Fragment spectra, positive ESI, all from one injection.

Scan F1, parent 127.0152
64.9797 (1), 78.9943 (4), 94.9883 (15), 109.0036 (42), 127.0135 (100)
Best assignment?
Losses from the precursor: H2O to 109.0036, CH4O to 94.9883. It comes off at 0.4 min.

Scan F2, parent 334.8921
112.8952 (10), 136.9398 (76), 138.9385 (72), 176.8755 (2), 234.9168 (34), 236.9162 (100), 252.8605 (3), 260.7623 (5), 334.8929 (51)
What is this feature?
Likely inorganic or metal-containing ion. It comes off at 0.4 min.

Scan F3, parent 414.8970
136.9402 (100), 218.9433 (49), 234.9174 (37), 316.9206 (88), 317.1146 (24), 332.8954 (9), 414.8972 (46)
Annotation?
Likely inorganic or metal-containing ion. It comes off at 0.4 min.

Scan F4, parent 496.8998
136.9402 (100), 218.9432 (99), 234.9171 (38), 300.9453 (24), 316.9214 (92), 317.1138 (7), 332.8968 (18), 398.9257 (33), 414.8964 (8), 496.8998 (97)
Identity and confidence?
Likely inorganic or metal-containing ion. It comes off at 0.4 min.

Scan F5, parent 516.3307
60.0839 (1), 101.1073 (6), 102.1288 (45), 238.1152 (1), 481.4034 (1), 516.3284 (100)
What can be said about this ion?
Fragments with one fitting formula: 102.1288 C6H16N+, 101.1073 C5H13N2+. It comes off at 0.7 min.

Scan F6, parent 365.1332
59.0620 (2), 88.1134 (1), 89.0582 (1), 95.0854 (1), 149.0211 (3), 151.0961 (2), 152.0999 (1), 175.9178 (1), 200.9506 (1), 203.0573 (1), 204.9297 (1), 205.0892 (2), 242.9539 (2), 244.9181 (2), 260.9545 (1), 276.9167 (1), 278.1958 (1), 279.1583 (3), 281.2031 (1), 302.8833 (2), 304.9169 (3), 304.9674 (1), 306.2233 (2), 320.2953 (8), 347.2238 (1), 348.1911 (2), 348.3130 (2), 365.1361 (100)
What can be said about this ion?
Fragments with one fitting formula: 95.0854 C7H11+. It comes off at 1.1 min.

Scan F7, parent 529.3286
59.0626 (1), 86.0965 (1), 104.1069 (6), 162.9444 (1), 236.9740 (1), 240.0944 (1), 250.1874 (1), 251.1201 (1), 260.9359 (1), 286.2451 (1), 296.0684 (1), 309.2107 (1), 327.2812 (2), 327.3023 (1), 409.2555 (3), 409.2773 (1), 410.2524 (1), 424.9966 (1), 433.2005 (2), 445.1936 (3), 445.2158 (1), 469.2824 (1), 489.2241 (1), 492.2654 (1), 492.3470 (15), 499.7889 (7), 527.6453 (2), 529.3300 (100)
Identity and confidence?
Fragments with one fitting formula: 104.1069 C5H14NO+, 86.0965 C5H12N+. It comes off at 1.9 min.

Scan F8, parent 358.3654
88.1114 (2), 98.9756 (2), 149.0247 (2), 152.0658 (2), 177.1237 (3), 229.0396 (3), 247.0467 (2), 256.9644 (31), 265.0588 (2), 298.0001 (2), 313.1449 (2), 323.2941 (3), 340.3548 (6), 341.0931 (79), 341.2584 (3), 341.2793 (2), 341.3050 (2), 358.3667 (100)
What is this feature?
Best ion formula, uncertain: C22H48NO2+. It comes off at 2.1 min.

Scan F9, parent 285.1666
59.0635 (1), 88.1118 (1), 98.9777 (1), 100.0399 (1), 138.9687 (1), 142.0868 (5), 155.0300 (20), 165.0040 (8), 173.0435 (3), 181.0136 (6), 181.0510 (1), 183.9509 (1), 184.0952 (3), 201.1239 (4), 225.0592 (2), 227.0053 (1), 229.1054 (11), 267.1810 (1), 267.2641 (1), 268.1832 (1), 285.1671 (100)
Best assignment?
Unassigned. It comes off at 2.3 min.

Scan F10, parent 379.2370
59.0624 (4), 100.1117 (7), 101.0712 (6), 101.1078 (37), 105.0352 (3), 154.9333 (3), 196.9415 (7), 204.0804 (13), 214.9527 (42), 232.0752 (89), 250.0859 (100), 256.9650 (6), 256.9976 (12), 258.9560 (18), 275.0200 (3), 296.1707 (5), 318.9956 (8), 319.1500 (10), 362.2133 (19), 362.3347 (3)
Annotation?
Fragments with one fitting formula: 101.1078 C5H13N2+, 101.0712 C4H9N2O+, 100.1117 C6H14N+. It comes off at 2.5 min.

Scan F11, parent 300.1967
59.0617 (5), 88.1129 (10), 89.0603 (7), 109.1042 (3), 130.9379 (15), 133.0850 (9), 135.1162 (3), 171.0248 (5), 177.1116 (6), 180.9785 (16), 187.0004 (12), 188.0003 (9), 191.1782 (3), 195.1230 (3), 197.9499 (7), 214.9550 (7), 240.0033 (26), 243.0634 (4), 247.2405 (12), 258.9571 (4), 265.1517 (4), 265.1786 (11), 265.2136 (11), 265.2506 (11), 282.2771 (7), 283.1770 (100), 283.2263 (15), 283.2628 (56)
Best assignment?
Fragments with one fitting formula: 89.0603 C4H9O2+, 88.1129 C5H14N+. It comes off at 2.6 min.

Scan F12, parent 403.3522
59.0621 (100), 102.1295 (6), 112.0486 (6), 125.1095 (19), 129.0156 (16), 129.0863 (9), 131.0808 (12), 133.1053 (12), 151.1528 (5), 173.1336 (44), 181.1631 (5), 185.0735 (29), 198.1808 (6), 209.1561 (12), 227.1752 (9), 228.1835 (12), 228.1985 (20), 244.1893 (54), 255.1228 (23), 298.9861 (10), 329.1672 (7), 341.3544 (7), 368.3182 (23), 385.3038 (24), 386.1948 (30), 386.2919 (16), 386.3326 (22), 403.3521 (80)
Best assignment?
Composition C22H47N2O4+; not identified further. This ion alone may not settle the call. It comes off at 3.2 min.

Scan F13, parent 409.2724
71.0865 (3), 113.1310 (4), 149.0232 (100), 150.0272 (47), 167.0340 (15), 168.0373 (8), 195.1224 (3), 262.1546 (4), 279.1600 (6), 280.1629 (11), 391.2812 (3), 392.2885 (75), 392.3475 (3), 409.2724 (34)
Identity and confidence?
Composition C22H42KO4+; not identified further. This ion alone may not settle the call. It comes off at 3.4 min.

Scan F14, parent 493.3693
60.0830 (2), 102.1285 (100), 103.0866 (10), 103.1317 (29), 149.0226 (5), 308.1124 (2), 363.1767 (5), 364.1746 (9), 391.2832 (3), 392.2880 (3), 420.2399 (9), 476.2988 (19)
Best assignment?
Fragments with one fitting formula: 103.0866 C4H11N2O+, 102.1285 C6H16N+. It comes off at 4.3 min.

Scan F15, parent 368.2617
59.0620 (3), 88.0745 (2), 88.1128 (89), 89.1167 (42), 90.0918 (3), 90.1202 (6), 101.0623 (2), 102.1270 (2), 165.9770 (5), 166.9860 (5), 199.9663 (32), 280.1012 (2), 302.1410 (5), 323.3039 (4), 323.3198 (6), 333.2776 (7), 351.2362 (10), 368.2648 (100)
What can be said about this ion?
Losses from the precursor: NH3 to 351.2362. Fragments with one fitting formula: 88.1128 C5H14N+. It comes off at 4.4 min.

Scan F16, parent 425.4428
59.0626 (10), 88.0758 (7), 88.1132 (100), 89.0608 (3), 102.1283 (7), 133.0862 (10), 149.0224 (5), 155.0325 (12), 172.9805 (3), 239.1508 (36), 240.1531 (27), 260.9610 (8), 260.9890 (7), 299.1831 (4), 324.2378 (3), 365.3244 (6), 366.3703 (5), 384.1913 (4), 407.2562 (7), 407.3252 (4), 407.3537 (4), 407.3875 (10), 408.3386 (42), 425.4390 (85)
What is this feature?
Fragments with one fitting formula: 102.1283 C6H16N+, 88.0758 C4H10NO+. It comes off at 4.9 min.

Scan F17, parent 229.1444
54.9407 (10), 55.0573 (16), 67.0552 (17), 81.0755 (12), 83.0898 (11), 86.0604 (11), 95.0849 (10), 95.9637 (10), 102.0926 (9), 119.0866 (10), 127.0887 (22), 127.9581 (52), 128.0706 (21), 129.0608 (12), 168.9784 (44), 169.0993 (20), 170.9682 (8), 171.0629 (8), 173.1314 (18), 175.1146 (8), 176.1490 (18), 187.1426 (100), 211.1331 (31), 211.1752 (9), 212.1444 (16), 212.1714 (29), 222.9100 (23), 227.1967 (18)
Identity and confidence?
Losses from the precursor: H2O to 211.1331. Fragments with one fitting formula: 95.0849 C7H11+, 67.0552 C5H7+. It comes off at 4.9 min.

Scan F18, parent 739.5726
146.9807 (1), 556.5056 (19), 680.5006 (11, C37H72NNaO6P+ loss of C3H9N), 739.5715 (100, precursor)
Annotation?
Ion C40H81N2NaO6P+, likely [M+Na]+ of C40H81N2O6P; structure open. Likely class: Sphingolipids. It comes off at 5.7 min.

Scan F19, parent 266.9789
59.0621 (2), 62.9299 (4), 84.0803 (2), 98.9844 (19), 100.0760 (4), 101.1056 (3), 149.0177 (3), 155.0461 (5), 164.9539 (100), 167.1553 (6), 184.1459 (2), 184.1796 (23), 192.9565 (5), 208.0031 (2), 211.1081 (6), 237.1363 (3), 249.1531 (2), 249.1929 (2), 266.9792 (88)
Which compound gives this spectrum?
Likely inorganic or metal-containing ion. It comes off at 5.8 min.

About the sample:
Run type: standard
Material: lipid standards
Method: QTOF positive mode
Data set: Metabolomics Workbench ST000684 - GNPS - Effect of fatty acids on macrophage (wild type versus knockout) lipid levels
